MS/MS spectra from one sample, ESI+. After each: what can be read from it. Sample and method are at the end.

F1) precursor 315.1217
strong (>30%): 149.0595 [C9H9O2+] 105.0346
medium (5-30%): 150.0638 106.0389
weak (<5%): 97.0654 [C6H9O+]
Result: Ion formula probably C18H19O5+. Another ion of the same compound would help confirm this. RT 8 s.

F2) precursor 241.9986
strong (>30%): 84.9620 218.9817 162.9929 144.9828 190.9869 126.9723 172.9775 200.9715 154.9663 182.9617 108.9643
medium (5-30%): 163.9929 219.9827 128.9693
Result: Likely inorganic or metal-containing ion. RT 13 s.

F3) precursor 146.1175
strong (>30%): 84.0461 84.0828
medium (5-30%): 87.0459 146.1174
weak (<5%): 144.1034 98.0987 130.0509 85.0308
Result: Composition C7H16NO2+; not identified further. A better scan would help confirm this. Much of the strong signal is not assigned to this ion. RT 14 s.

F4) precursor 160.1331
strong (>30%): 160.1334 [C8H18NO2+ precursor] 101.0602 [C5H9O2+ (C3H9N lost)]
medium (5-30%): 83.0511 84.0824 103.0257 133.0350 85.0143 96.0824 70.0692 102.0636 59.0528
weak (<5%): 60.0858 98.0615 88.0763 [C4H10NO+ (C4H8O lost)]
Result: Composition C8H18NO2+; not identified further. A better scan would help confirm this. RT 14 s.

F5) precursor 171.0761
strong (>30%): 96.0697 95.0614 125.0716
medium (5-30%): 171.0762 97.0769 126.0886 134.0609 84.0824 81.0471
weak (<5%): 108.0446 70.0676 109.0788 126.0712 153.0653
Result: Ion formula probably C7H11N2O3+. This spectrum alone may not be enough to confirm it. RT 14 s.

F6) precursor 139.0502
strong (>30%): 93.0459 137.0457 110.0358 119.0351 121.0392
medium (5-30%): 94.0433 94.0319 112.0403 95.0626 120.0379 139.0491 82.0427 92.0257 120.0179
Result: Likely Urocanic acid, O=C(O)C=Cc1cnc[nH]1 (C6H6N2O2, [M+H]+). RT 18 s.

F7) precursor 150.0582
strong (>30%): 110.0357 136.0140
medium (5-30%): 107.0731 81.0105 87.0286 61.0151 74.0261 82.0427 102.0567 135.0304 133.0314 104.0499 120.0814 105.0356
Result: Ion formula probably C5H12NO2S+. Much of the strong signal is not assigned to this ion. RT 19 s.

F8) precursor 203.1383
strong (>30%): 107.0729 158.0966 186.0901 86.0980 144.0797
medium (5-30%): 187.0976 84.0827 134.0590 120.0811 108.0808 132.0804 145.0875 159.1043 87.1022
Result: Composition C9H19N2O3+; not identified further. A better scan would help confirm this. Much of the strong signal is not assigned to this ion. RT 25 s.

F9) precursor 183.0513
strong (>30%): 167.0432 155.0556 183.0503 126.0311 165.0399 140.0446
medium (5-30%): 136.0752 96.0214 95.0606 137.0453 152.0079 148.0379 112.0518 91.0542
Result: Likely formula C6H6N4O3 ([M+H]+, ion C6H7N4O3+). RT 26 s.

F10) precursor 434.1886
strong (>30%): 434.1893 [C17H32N5O4S2+ precursor] 169.0973 [C8H13N2O2+]
medium (5-30%): 201.0675 [C6H11N5OS+•] 323.1573 [C12H27N4O2S2+] 392.1762 127.0872 [C6H11N2O+] 272.1426 [C12H22N3O2S+] 416.1761 240.1700 [C12H22N3O2+] 417.1660 159.0576 235.0573 306.1304 [C12H24N3O2S2+] 170.0984
Result: Likely formula C17H31N5O4S2 ([M+H]+, ion C17H32N5O4S2+). A better scan would help confirm this. RT 27 s.

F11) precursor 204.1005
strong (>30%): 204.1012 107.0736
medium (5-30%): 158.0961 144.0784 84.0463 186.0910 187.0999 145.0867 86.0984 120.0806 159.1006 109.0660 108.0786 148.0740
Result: Composition C12H14NO2+; not identified further. A better scan would help confirm this. RT 28 s.

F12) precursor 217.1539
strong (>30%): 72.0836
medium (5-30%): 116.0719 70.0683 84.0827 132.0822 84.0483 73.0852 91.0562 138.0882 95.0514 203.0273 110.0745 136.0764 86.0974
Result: Composition C10H21N2O3+; not identified further. A better scan would help confirm this. Much of the strong signal is not assigned to this ion. RT 30 s.

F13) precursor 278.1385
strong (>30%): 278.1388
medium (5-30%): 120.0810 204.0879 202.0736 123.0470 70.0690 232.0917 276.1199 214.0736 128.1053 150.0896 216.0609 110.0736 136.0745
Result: Ion formula probably C15H20NO4+. This spectrum alone may not be enough to confirm it. RT 31 s.

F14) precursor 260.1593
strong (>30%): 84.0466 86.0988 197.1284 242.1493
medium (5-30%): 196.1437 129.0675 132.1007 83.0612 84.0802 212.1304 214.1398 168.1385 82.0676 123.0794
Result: Composition C11H22N3O4+; not identified further. A better scan would help confirm this. Much of the strong signal is not assigned to this ion. RT 35 s.

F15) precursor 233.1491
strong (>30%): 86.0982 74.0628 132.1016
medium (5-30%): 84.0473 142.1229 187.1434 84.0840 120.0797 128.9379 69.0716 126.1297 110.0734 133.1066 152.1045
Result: Composition C10H21N2O4+; not identified further. A better scan would help confirm this. Much of the strong signal is not assigned to this ion. RT 37 s.

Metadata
Source: Homo sapiens
Acquired on: maXis
Preparation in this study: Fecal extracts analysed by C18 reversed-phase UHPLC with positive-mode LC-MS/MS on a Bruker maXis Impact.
Material: feces
Time: post supplementation
Method: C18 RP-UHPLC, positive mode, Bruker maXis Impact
Treatment: ketone supplementation with ketogenic diet
Study: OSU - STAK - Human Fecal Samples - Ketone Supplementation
